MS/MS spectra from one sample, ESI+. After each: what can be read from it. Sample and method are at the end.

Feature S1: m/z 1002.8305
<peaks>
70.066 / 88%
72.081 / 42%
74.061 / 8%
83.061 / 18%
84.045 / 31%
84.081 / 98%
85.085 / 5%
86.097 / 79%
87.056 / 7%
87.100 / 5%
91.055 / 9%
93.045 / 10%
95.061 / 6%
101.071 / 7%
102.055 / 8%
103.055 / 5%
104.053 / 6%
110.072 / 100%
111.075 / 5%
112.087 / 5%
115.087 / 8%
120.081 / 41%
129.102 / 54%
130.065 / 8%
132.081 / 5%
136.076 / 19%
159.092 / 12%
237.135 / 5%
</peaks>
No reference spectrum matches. Formula: undetermined. Small ions: 159.092 C10H11N2+, 130.065 C9H8N+, 120.081 C8H10N+, 115.087 C5H11N2O+, 110.072 C5H8N3+, 102.055 C4H8NO2+, 101.071 C4H9N2O+, 95.061 C5H7N2+, 93.045 C5H5N2+, 91.055 C7H7+, 87.056 C3H7N2O+, 86.097 C5H12N+, 84.081 C5H10N+, 84.045 C4H6NO+, 83.061 C4H7N2+, 74.061 C3H8NO+, 72.081 C4H10N+, 70.066 C4H8N+. Possible markers: 120.081 (phenylalanine immonium), 110.072 (histidine immonium), 86.097 (leucine or isoleucine immonium). Retention 354 s.

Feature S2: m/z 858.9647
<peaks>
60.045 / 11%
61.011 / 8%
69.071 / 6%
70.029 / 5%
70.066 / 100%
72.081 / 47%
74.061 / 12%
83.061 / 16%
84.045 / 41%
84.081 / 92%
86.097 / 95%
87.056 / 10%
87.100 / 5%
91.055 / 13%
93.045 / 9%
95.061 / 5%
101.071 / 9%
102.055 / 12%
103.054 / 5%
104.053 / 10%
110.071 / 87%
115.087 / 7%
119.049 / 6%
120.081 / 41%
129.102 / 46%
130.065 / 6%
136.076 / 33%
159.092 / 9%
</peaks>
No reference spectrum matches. Formula: undetermined. Small ions: 159.092 C10H11N2+, 130.065 C9H8N+, 120.081 C8H10N+, 115.087 C5H11N2O+, 110.071 C5H8N3+, 103.054 C8H7+, 102.055 C4H8NO2+, 101.071 C4H9N2O+, 95.061 C5H7N2+, 93.045 C5H5N2+, 91.055 C7H7+, 87.056 C3H7N2O+, 86.097 C5H12N+, 84.081 C5H10N+, 84.045 C4H6NO+, 83.061 C4H7N2+, 74.061 C3H8NO+, 72.081 C4H10N+, 70.066 C4H8N+, 70.029 C3H4NO+, 69.071 C5H9+, 60.045 C2H6NO+. Possible markers: 120.081 (phenylalanine immonium), 110.071 (histidine immonium), 86.097 (leucine or isoleucine immonium). Retention 355 s.

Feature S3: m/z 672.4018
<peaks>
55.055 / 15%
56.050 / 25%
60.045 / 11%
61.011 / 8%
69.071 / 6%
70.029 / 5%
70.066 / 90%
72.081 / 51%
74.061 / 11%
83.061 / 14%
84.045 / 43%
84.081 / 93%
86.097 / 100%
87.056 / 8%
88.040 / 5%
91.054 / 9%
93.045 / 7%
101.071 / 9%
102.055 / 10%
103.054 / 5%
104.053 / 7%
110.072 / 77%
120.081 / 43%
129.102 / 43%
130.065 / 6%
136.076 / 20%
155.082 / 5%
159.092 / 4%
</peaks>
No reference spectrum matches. Formula: undetermined. Small ions: 130.065 C9H8N+, 120.081 C8H10N+, 110.072 C5H8N3+, 103.054 C8H7+, 102.055 C4H8NO2+, 101.071 C4H9N2O+, 93.045 C5H5N2+, 91.054 C7H7+, 87.056 C3H7N2O+, 86.097 C5H12N+, 84.081 C5H10N+, 84.045 C4H6NO+, 83.061 C4H7N2+, 74.061 C3H8NO+, 72.081 C4H10N+, 70.066 C4H8N+, 69.071 C5H9+, 60.045 C2H6NO+, 56.050 C3H6N+, 55.055 C4H7+. Possible markers: 120.081 (phenylalanine immonium), 110.072 (histidine immonium), 84.081 (lysine or pipecolate immonium). Retention 356 s.

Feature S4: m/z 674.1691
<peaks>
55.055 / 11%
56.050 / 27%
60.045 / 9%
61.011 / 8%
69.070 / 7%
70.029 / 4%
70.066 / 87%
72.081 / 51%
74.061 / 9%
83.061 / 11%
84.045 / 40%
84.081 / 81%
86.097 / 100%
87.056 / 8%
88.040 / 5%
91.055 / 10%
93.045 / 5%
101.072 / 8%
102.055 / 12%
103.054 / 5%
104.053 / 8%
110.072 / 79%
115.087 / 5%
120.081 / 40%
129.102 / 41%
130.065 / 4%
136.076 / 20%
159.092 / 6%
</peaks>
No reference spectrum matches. Formula: undetermined. Small ions: 159.092 C10H11N2+, 120.081 C8H10N+, 115.087 C5H11N2O+, 110.072 C5H8N3+, 103.054 C8H7+, 102.055 C4H8NO2+, 101.072 C4H9N2O+, 93.045 C5H5N2+, 91.055 C7H7+, 87.056 C3H7N2O+, 86.097 C5H12N+, 84.081 C5H10N+, 84.045 C4H6NO+, 83.061 C4H7N2+, 74.061 C3H8NO+, 72.081 C4H10N+, 70.066 C4H8N+, 69.070 C5H9+, 60.045 C2H6NO+, 56.050 C3H6N+, 55.055 C4H7+. Possible markers: 120.081 (phenylalanine immonium), 110.072 (histidine immonium), 86.097 (leucine or isoleucine immonium). Retention 358 s.

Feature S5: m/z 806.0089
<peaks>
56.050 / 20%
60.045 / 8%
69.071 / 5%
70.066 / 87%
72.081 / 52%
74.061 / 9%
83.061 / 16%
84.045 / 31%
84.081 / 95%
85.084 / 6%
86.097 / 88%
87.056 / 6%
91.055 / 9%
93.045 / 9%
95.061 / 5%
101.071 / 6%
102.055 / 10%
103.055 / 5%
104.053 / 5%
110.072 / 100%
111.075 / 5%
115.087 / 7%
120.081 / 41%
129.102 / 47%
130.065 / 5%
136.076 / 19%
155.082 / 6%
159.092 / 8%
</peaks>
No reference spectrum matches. Formula: undetermined. Small ions: 159.092 C10H11N2+, 136.076 C8H10NO+, 130.065 C9H8N+, 120.081 C8H10N+, 115.087 C5H11N2O+, 110.072 C5H8N3+, 103.055 C8H7+, 102.055 C4H8NO2+, 101.071 C4H9N2O+, 95.061 C5H7N2+, 93.045 C5H5N2+, 91.055 C7H7+, 87.056 C3H7N2O+, 86.097 C5H12N+, 84.081 C5H10N+, 84.045 C4H6NO+, 83.061 C4H7N2+, 74.061 C3H8NO+, 72.081 C4H10N+, 70.066 C4H8N+, 60.045 C2H6NO+, 56.050 C3H6N+. Possible markers: 136.076 (tyrosine immonium), 120.081 (phenylalanine immonium), 110.072 (histidine immonium). Retention 359 s.

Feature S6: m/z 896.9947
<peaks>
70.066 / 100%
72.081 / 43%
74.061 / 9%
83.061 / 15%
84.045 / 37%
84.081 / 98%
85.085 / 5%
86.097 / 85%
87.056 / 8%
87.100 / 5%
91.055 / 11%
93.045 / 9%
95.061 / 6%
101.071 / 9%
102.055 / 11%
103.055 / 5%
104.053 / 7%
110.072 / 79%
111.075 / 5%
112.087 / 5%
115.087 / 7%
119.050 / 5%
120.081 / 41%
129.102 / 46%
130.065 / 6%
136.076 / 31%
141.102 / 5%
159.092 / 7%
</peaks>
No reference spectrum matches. Formula: undetermined. Small ions: 159.092 C10H11N2+, 130.065 C9H8N+, 120.081 C8H10N+, 115.087 C5H11N2O+, 112.087 C5H10N3+, 110.072 C5H8N3+, 103.055 C8H7+, 102.055 C4H8NO2+, 101.071 C4H9N2O+, 95.061 C5H7N2+, 93.045 C5H5N2+, 91.055 C7H7+, 87.056 C3H7N2O+, 86.097 C5H12N+, 84.081 C5H10N+, 84.045 C4H6NO+, 83.061 C4H7N2+, 74.061 C3H8NO+, 72.081 C4H10N+, 70.066 C4H8N+. Possible markers: 120.081 (phenylalanine immonium), 110.072 (histidine immonium), 86.097 (leucine or isoleucine immonium). Retention 359 s.

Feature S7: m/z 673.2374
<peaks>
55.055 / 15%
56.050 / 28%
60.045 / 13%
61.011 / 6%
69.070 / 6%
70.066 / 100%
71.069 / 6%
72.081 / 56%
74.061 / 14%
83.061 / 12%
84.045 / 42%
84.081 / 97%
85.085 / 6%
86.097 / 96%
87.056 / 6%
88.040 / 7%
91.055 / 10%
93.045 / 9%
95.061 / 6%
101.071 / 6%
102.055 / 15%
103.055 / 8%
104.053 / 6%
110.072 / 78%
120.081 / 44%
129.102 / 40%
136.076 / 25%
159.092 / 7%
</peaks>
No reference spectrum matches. Formula: undetermined. Small ions: 159.092 C10H11N2+, 120.081 C8H10N+, 110.072 C5H8N3+, 103.055 C8H7+, 102.055 C4H8NO2+, 101.071 C4H9N2O+, 95.061 C5H7N2+, 93.045 C5H5N2+, 91.055 C7H7+, 88.040 C3H6NO2+, 87.056 C3H7N2O+, 86.097 C5H12N+, 84.081 C5H10N+, 84.045 C4H6NO+, 83.061 C4H7N2+, 74.061 C3H8NO+, 72.081 C4H10N+, 70.066 C4H8N+, 69.070 C5H9+, 60.045 C2H6NO+, 56.050 C3H6N+, 55.055 C4H7+. Possible markers: 120.081 (phenylalanine immonium), 110.072 (histidine immonium), 86.097 (leucine or isoleucine immonium). Retention 360 s.

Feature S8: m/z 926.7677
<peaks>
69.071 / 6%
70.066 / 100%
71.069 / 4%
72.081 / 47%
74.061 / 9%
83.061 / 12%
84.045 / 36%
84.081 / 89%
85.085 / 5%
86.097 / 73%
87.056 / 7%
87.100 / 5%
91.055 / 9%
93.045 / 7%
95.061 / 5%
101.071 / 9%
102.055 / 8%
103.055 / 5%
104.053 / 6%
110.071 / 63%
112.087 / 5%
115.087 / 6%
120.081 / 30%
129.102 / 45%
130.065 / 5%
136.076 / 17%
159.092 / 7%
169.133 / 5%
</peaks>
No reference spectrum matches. Formula: undetermined. Small ions: 159.092 C10H11N2+, 130.065 C9H8N+, 120.081 C8H10N+, 115.087 C5H11N2O+, 110.071 C5H8N3+, 102.055 C4H8NO2+, 101.071 C4H9N2O+, 93.045 C5H5N2+, 91.055 C7H7+, 87.056 C3H7N2O+, 86.097 C5H12N+, 84.081 C5H10N+, 84.045 C4H6NO+, 83.061 C4H7N2+, 74.061 C3H8NO+, 72.081 C4H10N+, 70.066 C4H8N+, 69.071 C5H9+. Possible markers: 120.081 (phenylalanine immonium), 110.071 (histidine immonium), 86.097 (leucine or isoleucine immonium). Retention 361 s.

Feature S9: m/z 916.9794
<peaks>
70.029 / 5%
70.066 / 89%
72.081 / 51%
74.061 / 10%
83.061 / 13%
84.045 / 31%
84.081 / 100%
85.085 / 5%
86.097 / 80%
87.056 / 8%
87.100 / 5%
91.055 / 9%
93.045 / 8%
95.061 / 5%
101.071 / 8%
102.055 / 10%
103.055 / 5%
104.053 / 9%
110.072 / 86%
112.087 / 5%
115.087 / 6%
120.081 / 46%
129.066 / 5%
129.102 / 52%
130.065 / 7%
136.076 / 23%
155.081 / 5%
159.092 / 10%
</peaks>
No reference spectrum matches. Formula: undetermined. Small ions: 159.092 C10H11N2+, 130.065 C9H8N+, 120.081 C8H10N+, 115.087 C5H11N2O+, 110.072 C5H8N3+, 103.055 C8H7+, 102.055 C4H8NO2+, 101.071 C4H9N2O+, 95.061 C5H7N2+, 93.045 C5H5N2+, 91.055 C7H7+, 87.056 C3H7N2O+, 86.097 C5H12N+, 84.081 C5H10N+, 84.045 C4H6NO+, 83.061 C4H7N2+, 74.061 C3H8NO+, 72.081 C4H10N+, 70.066 C4H8N+, 70.029 C3H4NO+. Possible markers: 120.081 (phenylalanine immonium), 110.072 (histidine immonium), 86.097 (leucine or isoleucine immonium). Retention 361 s.

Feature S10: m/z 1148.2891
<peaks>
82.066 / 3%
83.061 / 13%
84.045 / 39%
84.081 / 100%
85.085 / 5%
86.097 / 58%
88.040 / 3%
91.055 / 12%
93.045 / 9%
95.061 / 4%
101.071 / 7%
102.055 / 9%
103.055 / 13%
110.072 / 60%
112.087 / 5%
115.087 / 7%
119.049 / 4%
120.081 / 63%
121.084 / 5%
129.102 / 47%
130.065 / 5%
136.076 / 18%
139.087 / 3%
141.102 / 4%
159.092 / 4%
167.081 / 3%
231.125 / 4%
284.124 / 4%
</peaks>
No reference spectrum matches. Formula: undetermined. Small ions: 120.081 C8H10N+, 115.087 C5H11N2O+, 110.072 C5H8N3+, 103.055 C8H7+, 102.055 C4H8NO2+, 101.071 C4H9N2O+, 93.045 C5H5N2+, 91.055 C7H7+, 86.097 C5H12N+, 84.081 C5H10N+, 84.045 C4H6NO+, 83.061 C4H7N2+. Possible markers: 120.081 (phenylalanine immonium), 110.072 (histidine immonium), 86.097 (leucine or isoleucine immonium). Retention 363 s.

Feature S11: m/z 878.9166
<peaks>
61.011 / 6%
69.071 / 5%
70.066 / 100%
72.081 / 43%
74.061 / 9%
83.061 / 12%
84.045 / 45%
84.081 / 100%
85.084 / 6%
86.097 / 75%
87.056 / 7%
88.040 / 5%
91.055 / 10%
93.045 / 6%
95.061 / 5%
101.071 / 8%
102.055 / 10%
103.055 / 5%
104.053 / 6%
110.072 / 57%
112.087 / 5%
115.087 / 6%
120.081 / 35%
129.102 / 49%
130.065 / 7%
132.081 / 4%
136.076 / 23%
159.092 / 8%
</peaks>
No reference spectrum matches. Formula: undetermined. Small ions: 159.092 C10H11N2+, 130.065 C9H8N+, 120.081 C8H10N+, 115.087 C5H11N2O+, 112.087 C5H10N3+, 110.072 C5H8N3+, 103.055 C8H7+, 102.055 C4H8NO2+, 101.071 C4H9N2O+, 93.045 C5H5N2+, 91.055 C7H7+, 87.056 C3H7N2O+, 86.097 C5H12N+, 84.081 C5H10N+, 84.045 C4H6NO+, 83.061 C4H7N2+, 74.061 C3H8NO+, 72.081 C4H10N+, 70.066 C4H8N+. Possible markers: 120.081 (phenylalanine immonium), 110.072 (histidine immonium), 86.097 (leucine or isoleucine immonium). Retention 363 s.

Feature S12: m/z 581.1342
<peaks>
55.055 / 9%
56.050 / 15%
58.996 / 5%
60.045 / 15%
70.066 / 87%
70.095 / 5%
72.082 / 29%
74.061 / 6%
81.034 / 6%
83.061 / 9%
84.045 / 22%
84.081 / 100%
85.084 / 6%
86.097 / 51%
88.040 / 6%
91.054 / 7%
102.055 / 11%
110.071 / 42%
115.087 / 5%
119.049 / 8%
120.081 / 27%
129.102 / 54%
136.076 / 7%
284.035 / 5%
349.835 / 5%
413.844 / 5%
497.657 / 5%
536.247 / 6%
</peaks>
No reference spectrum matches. Formula: undetermined. Small ions: 120.081 C8H10N+, 115.087 C5H11N2O+, 110.071 C5H8N3+, 102.055 C4H8NO2+, 91.054 C7H7+, 88.040 C3H6NO2+, 86.097 C5H12N+, 84.081 C5H10N+, 84.045 C4H6NO+, 83.061 C4H7N2+, 81.034 C5H5O+, 74.061 C3H8NO+, 72.082 C4H10N+, 70.066 C4H8N+, 60.045 C2H6NO+, 56.050 C3H6N+, 55.055 C4H7+. Possible markers: 120.081 (phenylalanine immonium), 110.071 (histidine immonium), 86.097 (leucine or isoleucine immonium). Retention 365 s.

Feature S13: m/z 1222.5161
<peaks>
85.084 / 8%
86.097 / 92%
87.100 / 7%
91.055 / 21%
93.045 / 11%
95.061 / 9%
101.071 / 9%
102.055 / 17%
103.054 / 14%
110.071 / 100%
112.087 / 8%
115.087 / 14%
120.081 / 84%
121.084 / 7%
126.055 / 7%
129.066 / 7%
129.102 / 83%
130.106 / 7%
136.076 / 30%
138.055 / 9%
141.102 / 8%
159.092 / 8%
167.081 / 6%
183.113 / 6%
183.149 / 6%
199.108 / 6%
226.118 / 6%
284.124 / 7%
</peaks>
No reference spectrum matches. Formula: undetermined. Small ions: 159.092 C10H11N2+, 136.076 C8H10NO+, 129.066 C5H9N2O2+, 120.081 C8H10N+, 115.087 C5H11N2O+, 112.087 C5H10N3+, 110.071 C5H8N3+, 103.054 C8H7+, 102.055 C4H8NO2+, 101.071 C4H9N2O+, 95.061 C5H7N2+, 93.045 C5H5N2+, 91.055 C7H7+, 86.097 C5H12N+. Possible markers: 136.076 (tyrosine immonium), 120.081 (phenylalanine immonium), 110.071 (histidine immonium). Retention 366 s.

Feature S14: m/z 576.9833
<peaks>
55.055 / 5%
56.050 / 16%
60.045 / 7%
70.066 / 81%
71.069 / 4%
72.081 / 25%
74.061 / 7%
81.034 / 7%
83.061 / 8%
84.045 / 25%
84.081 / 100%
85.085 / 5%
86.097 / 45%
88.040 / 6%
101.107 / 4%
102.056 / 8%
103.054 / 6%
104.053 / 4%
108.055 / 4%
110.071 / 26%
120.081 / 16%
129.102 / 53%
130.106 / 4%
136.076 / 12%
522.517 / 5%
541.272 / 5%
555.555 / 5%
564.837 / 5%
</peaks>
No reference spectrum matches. Formula: undetermined. Small ions: 136.076 C8H10NO+, 120.081 C8H10N+, 110.071 C5H8N3+, 103.054 C8H7+, 102.056 C4H8NO2+, 88.040 C3H6NO2+, 86.097 C5H12N+, 84.081 C5H10N+, 84.045 C4H6NO+, 83.061 C4H7N2+, 81.034 C5H5O+, 74.061 C3H8NO+, 72.081 C4H10N+, 70.066 C4H8N+, 60.045 C2H6NO+, 56.050 C3H6N+, 55.055 C4H7+. Possible markers: 120.081 (phenylalanine immonium), 110.071 (histidine immonium), 86.097 (leucine or isoleucine immonium). Retention 366 s.

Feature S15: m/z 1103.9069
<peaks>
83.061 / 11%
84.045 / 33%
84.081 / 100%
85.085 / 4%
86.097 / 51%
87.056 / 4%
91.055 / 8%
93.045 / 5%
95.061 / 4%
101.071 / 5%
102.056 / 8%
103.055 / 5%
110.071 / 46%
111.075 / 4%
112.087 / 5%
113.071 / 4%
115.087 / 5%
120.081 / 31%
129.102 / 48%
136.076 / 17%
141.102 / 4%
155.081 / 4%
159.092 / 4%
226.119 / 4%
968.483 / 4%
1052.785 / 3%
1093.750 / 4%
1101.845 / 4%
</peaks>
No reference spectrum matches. Formula: undetermined. Small ions: 120.081 C8H10N+, 110.071 C5H8N3+, 103.055 C8H7+, 102.056 C4H8NO2+, 93.045 C5H5N2+, 91.055 C7H7+, 86.097 C5H12N+, 84.081 C5H10N+, 84.045 C4H6NO+, 83.061 C4H7N2+. Possible markers: 120.081 (phenylalanine immonium), 110.071 (histidine immonium), 86.097 (leucine or isoleucine immonium). Retention 367 s.

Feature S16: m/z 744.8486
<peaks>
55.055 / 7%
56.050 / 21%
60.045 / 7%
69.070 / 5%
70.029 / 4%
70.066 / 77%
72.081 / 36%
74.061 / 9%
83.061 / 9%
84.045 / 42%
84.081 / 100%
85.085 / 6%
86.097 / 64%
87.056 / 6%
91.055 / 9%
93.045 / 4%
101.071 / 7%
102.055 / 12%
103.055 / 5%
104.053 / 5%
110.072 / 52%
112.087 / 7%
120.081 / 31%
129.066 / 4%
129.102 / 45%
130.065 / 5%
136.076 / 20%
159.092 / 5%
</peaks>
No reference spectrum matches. Formula: undetermined. Small ions: 120.081 C8H10N+, 112.087 C5H10N3+, 110.072 C5H8N3+, 102.055 C4H8NO2+, 101.071 C4H9N2O+, 91.055 C7H7+, 87.056 C3H7N2O+, 86.097 C5H12N+, 84.081 C5H10N+, 84.045 C4H6NO+, 83.061 C4H7N2+, 74.061 C3H8NO+, 72.081 C4H10N+, 70.066 C4H8N+, 60.045 C2H6NO+, 56.050 C3H6N+, 55.055 C4H7+. Possible markers: 120.081 (phenylalanine immonium), 110.072 (histidine immonium), 86.097 (leucine or isoleucine immonium). Retention 367 s.

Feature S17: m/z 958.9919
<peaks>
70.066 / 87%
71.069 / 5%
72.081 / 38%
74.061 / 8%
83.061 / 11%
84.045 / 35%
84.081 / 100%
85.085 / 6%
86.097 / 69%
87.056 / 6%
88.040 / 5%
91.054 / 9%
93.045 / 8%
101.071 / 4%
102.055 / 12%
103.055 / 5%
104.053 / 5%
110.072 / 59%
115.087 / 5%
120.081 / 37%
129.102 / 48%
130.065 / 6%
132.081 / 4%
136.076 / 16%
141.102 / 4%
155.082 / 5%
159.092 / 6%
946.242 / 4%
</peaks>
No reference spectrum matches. Formula: undetermined. Small ions: 159.092 C10H11N2+, 136.076 C8H10NO+, 130.065 C9H8N+, 120.081 C8H10N+, 115.087 C5H11N2O+, 110.072 C5H8N3+, 102.055 C4H8NO2+, 93.045 C5H5N2+, 91.054 C7H7+, 87.056 C3H7N2O+, 86.097 C5H12N+, 84.081 C5H10N+, 84.045 C4H6NO+, 83.061 C4H7N2+, 74.061 C3H8NO+, 72.081 C4H10N+, 70.066 C4H8N+. Possible markers: 136.076 (tyrosine immonium), 120.081 (phenylalanine immonium), 110.072 (histidine immonium). Retention 368 s.

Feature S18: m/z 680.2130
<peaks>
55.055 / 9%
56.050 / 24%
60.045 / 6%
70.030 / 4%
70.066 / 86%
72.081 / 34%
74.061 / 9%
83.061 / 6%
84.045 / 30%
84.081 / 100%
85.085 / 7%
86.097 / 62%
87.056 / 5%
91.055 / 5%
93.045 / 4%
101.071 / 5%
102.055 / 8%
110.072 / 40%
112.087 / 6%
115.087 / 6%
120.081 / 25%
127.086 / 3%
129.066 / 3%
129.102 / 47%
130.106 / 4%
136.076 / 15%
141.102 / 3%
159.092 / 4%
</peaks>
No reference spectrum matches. Ranked ion formulas (unconfirmed): C26H38N3O18+ 0.12. Small ions: 136.076 C8H10NO+, 120.081 C8H10N+, 115.087 C5H11N2O+, 112.087 C5H10N3+, 110.072 C5H8N3+, 102.055 C4H8NO2+, 101.071 C4H9N2O+, 91.055 C7H7+, 87.056 C3H7N2O+, 86.097 C5H12N+, 84.081 C5H10N+, 84.045 C4H6NO+, 83.061 C4H7N2+, 74.061 C3H8NO+, 72.081 C4H10N+, 70.066 C4H8N+, 60.045 C2H6NO+, 56.050 C3H6N+, 55.055 C4H7+. Possible markers: 120.081 (phenylalanine immonium), 110.072 (histidine immonium), 86.097 (leucine or isoleucine immonium). Retention 368 s.

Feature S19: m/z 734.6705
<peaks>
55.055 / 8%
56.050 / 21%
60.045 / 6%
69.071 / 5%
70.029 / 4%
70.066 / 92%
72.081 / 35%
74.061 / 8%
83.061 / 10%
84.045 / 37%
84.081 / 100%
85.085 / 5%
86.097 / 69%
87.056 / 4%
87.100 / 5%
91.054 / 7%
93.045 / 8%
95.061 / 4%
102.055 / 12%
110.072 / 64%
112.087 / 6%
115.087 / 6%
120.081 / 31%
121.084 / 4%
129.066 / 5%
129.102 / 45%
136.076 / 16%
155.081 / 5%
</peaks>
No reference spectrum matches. Formula: undetermined. Small ions: 136.076 C8H10NO+, 120.081 C8H10N+, 115.087 C5H11N2O+, 112.087 C5H10N3+, 110.072 C5H8N3+, 102.055 C4H8NO2+, 93.045 C5H5N2+, 91.054 C7H7+, 86.097 C5H12N+, 84.081 C5H10N+, 84.045 C4H6NO+, 83.061 C4H7N2+, 74.061 C3H8NO+, 72.081 C4H10N+, 70.066 C4H8N+, 60.045 C2H6NO+, 56.050 C3H6N+, 55.055 C4H7+. Possible markers: 136.076 (tyrosine immonium), 120.081 (phenylalanine immonium), 110.072 (histidine immonium). Retention 368 s.

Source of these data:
Source: Golden Syrian hamster
MS platform: Q Exactive Plus
Treatment: antibiotics
Method: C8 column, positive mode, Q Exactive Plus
Material: spleen
Health: uninfected
Dataset: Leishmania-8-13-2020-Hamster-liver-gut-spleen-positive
